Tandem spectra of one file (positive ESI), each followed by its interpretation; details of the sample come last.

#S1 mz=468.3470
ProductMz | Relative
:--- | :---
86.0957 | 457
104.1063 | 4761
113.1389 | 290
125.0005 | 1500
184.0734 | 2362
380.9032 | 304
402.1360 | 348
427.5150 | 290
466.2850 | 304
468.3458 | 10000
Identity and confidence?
Tentatively the lipid LPC O-15:0 (C23H50NO6P, [M+H]+). Confidence 0.58. RT 7.0 min.
Peak assignments: 86.0957 C5H12N+; 104.1063 C5H14NO+; 125.0005 C2H6O4P+; 184.0734 C5H15NO4P+

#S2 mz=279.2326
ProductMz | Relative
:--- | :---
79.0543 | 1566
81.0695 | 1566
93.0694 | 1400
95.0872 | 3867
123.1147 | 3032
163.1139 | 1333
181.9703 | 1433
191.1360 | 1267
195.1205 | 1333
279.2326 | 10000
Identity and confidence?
Best ion formula, uncertain: C18H31O2+. Much of the strong signal is not assigned to this ion. RT 7.1 min.

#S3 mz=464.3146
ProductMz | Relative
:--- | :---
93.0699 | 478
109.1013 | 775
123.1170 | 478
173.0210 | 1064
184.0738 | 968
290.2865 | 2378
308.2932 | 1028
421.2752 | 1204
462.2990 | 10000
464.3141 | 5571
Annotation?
Best ion formula, uncertain: C23H47NO6P+. RT 7.1 min.

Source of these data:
Source: Mus musculus
MS platform: maXis
Treatment: Streptococcus with saline
Material: small intestine
Study: CalTech murine model autism study
